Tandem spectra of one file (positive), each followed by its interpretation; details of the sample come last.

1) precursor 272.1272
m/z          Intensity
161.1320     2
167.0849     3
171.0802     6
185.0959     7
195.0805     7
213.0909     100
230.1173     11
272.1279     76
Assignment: Likely formula C16H17NO3 ([M+H]+, ion C16H18NO3+). Retention 3.9 min.
Fragment ions: 272.1279 precursor; 230.1173 C14H16NO2+ loss of C2H2O; 213.0909 C14H13O2+ loss of C2H5NO; 195.0805 C14H11O+ loss of C2H7NO2; 185.0959 C13H13O+ loss of C3H5NO2; 171.0802 C12H11O+

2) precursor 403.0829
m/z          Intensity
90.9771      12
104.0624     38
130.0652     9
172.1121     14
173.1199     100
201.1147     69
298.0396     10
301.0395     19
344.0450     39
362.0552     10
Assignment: Small ions: 172.1121 C12H14N+, 130.0652 C9H8N+. Retention 3.8 min.

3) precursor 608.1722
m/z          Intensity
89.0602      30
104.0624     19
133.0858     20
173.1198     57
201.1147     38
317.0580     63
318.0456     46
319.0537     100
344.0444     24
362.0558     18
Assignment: Candidate ion formulas, none certain: C26H30N3O14+ 0.73. Top candidate: [M+H]+ of C26H29N3O14. Assuming C26H30N3O14+: fragment formulas: 362.0558 C9H16NO14+, 318.0456 C11H12NO10+, 133.0858 C6H13O3+, 89.0602 C4H9O2+. Retention 3.8 min.

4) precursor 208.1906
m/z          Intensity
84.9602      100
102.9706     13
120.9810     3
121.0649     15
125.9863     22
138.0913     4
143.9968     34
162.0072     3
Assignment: Best ion formula, uncertain: C10H26NO3+. The call may need more than this one scan. Some main peaks are unassigned, so the spectrum may be mixed. Retention 3.8 min.

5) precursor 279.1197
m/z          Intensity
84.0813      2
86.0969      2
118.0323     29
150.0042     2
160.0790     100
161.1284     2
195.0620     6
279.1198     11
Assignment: Likely formula C11H22N2O2S2 ([M+H]+, ion C11H23N2O2S2+). Retention 4.2 min.
Structure candidates for C11H22N2O2S2 [M+H]+, most likely first: 14% CC(=O)NCCSSCCNC(=O)CC(C)C (in silico); 7% CCCCC(=O)NCCSSCCNC(C)=O (in silico); 79% other
Fragment ions: 279.1198 precursor; 195.0620 C6H15N2OS2+ loss of C5H8O; 160.0790 C7H14NOS+; 118.0323 C4H8NOS+

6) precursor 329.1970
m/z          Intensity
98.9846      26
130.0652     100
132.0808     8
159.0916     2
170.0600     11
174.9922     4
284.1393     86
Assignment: Neutral losses: C2H7N to 284.1393. Candidate ion formulas, none certain: C18H25N4O2+ 0.55. Top candidate: [M+H]+ of C18H24N4O2. Assuming C18H25N4O2+: fragment formulas: 284.1393 C16H18N3O2+, 170.0600 C11H8NO+, 132.0808 C9H10N+, 130.0652 C9H8N+. Retention 4.0 min.

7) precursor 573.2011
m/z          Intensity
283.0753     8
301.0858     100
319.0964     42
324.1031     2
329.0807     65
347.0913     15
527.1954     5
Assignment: Candidate ion formulas, none certain: C27H33N4O8S+ 0.35. Retention 3.8 min.

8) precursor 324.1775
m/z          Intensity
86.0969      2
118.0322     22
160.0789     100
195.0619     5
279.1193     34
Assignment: Best ion formula, uncertain: C15H27NNaO5+. This ion alone may not settle the call. Some main peaks are unassigned, so the spectrum may be mixed. Retention 4.1 min.

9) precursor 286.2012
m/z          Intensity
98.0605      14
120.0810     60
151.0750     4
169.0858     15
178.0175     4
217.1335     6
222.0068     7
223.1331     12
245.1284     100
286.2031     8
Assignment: Composition C15H28NO4+; not identified further. This scan alone may not settle the call. Some main peaks are unassigned, so the spectrum may be mixed. Retention 3.9 min.

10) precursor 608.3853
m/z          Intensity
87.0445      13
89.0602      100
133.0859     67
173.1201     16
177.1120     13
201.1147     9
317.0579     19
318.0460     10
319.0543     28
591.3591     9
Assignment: Likely HO-PEG13-OH, OCCOCCOCCOCCOCCOCCOCCOCCOCCOCCOCCOCCOCCO (C26H54O14, [M+NH4]+). Retention 3.8 min.
Structure candidates for C26H54O14 [M+NH4]+, most likely first: 79% HO-PEG13-OH, OCCOCCOCCOCCOCCOCCOCCOCCOCCOCCOCCOCCOCCO; 21% other
Fragment ions: 591.3591 C26H55O14+ loss of NH3; 177.1120 C8H17O4+ (*CCOCCOCCOCCO); 173.1201 C12H15N+•; 133.0859 C6H13O3+ (*CCOCCOCCO); 89.0602 C4H9O2+ (*CCOCCO); 87.0445 C4H7O2+

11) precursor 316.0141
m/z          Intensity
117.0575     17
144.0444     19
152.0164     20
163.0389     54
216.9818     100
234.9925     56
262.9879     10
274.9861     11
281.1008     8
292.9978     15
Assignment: Reads as calcium adduct ion (CaC10H13N2O5Cl+). Retention 3.7 min.

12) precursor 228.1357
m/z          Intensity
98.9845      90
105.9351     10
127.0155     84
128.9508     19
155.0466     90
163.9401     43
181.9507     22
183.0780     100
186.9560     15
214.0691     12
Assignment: Best ion formula, uncertain: C8H23NO4P+. The call may need more than this one scan. Retention 4.2 min.
Structure candidates for C8H19O4P [M+NH4]+, most likely first: 29% butyl diethyl phosphate, CCCCOP(=O)(OCC)OCC; 71% other
Fragment ions: 183.0780 C6H16O4P+ loss of C2H7N; 155.0466 C4H12O4P+ loss of C4H11N; 127.0155 C2H8O4P+; 98.9845 H4O4P+

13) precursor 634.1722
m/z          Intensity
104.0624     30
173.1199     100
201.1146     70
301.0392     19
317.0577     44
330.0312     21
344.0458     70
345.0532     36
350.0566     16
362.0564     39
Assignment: Candidate ion formulas, none certain: C24H32N3O17+ 0.10. Retention 3.8 min.

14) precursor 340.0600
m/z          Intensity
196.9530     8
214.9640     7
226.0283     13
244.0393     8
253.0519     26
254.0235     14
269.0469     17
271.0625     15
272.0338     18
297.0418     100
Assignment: Reads as iron adduct ion (FeC14H20O6+). Retention 4.4 min.

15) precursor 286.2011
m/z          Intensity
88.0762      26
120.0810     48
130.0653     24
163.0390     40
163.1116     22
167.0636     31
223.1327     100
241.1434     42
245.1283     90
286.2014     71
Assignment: Best ion formula, uncertain: C15H28NO4+. This scan alone may not settle the call. Retention 4.3 min.
Fragment ions: 286.2014 precursor; 241.1434 C13H21O4+ loss of C2H7N; 223.1327 C13H19O3+ loss of C2H9NO; 130.0653 C9H8N+; 120.0810 C8H10N+; 88.0762 C4H10NO+

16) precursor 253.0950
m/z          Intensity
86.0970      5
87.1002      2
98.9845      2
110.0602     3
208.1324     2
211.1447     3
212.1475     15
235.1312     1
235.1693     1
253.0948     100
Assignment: Composition C13H14N2NaO2+; not identified further. This ion alone may not settle the call. Retention 4.3 min.

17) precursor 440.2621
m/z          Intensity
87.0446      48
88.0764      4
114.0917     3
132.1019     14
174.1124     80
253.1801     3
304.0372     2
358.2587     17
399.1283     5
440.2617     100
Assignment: Likely formula C21H39NO7 ([M+Na]+, ion C21H39NNaO7+). This ion alone may not settle the call. Retention 3.9 min.
Fragment ions: 440.2617 precursor; 358.2587 C19H36NO5+ loss of C2H3NaO2; 253.1801 C15H25O3+; 174.1124 C8H16NO3+; 132.1019 C6H14NO2+; 88.0764 C4H10NO+; 87.0446 C4H7O2+

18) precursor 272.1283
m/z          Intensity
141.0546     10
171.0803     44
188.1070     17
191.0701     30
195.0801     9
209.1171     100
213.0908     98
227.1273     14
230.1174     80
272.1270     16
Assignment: Likely formula C16H17NO3 ([M+H]+, ion C16H18NO3+). Retention 4.4 min.
Fragment ions: 272.1270 precursor; 230.1174 C14H16NO2+ loss of C2H2O; 213.0908 C14H13O2+ loss of C2H5NO; 195.0801 C14H11O+ loss of C2H7NO2; 191.0701 C11H11O3+ loss of C5H7N; 188.1070 C12H14NO+ loss of C4H4O2; 171.0803 C12H11O+; 141.0546 C7H9O3+

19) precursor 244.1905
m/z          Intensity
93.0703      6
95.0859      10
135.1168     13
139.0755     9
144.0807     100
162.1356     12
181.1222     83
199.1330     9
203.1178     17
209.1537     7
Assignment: Best ion formula, uncertain: C13H26NO3+. This scan alone may not settle the call. Some main peaks are unassigned, so the spectrum may be mixed. Retention 4.3 min.

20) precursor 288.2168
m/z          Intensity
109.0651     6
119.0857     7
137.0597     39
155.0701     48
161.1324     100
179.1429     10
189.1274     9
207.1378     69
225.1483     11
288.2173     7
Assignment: Likely formula C15H26O4 ([M+NH4]+, ion C15H30NO4+). Retention 4.3 min.
Fragment ions: 288.2173 precursor; 225.1483 C13H21O3+ loss of C2H9NO; 207.1378 C13H19O2+ loss of C2H11NO2; 189.1274 C13H17O+ loss of C2H13NO3; 179.1429 C12H19O+; 161.1324 C12H17+; 155.0701 C8H11O3+; 137.0597 C8H9O2+; 119.0857 C9H11+; 109.0651 C7H9O+

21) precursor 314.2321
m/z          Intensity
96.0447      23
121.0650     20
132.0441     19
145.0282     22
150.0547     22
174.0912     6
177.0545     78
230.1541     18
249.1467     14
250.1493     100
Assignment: Small ions: 96.0447 C5H6NO+. Retention 4.4 min.

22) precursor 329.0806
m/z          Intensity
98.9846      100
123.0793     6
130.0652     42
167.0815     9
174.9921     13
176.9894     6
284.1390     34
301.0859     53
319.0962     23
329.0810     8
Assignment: Neutral losses: CO to 301.0859. Small ions: 167.0815 C8H11N2O2+, 130.0652 C9H8N+. Retention 3.8 min.

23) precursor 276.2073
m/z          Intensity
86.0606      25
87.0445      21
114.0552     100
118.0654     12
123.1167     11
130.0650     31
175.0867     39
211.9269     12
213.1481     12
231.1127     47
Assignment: Small ions: 130.0650 C9H8N+, 123.1167 C9H15+, 118.0654 C8H8N+, 86.0606 C4H8NO+. Retention 4.3 min.

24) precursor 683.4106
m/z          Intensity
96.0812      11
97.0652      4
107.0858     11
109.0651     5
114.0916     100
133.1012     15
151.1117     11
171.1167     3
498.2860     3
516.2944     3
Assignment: Small ions: 151.1117 C10H15O+, 133.1012 C10H13+, 114.0916 C6H12NO+, 109.0651 C7H9O+, 107.0858 C8H11+, 96.0812 C6H10N+. Candidate ion formulas, none certain: C35H59N2O11+ 0.29. Retention 4.3 min.

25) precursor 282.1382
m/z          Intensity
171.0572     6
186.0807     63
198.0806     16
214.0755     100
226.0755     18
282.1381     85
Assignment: Neutral losses: C4H8 to 226.0755, C5H8 to 214.0755. Retention 4.1 min.

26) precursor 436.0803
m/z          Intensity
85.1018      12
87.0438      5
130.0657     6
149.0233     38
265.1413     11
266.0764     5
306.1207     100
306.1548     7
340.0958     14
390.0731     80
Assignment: Small ions: 130.0657 C9H8N+, 87.0438 C4H7O2+. Retention 4.0 min.

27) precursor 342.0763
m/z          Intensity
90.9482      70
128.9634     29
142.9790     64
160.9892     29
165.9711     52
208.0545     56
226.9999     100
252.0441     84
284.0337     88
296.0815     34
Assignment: Reads as iron adduct ion (FeC14H22O6+). Retention 4.0 min.

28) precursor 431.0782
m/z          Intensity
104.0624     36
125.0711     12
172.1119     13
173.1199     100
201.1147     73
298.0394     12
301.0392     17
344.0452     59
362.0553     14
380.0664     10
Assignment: Small ions: 172.1119 C12H14N+, 125.0711 C6H9N2O+. Retention 3.8 min.

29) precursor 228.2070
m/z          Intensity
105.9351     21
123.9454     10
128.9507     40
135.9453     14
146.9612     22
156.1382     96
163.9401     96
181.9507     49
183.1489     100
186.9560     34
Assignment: Likely inorganic or metal-containing ion. Retention 4.5 min.

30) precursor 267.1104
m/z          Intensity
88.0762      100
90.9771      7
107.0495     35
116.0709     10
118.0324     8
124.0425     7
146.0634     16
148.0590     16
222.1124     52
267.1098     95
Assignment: Likely formula C14H16N2O2 ([M+Na]+, ion C14H16N2NaO2+). This scan alone may not settle the call. Retention 3.8 min.
Fragment ions: 267.1098 precursor; 222.1124 C13H15N2Na+•; 116.0709 C5H10NO2+; 107.0495 C7H7O+; 88.0762 C4H10NO+

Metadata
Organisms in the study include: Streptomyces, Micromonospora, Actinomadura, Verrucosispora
Acquired on: Q Exactive
Medium: medium A1
Method: Q Exactive, C18, positive mode
Time: 7 days
Extract: ethyl acetate
Strain: PTE-040
Material: bacterial culture crude extract
Dataset: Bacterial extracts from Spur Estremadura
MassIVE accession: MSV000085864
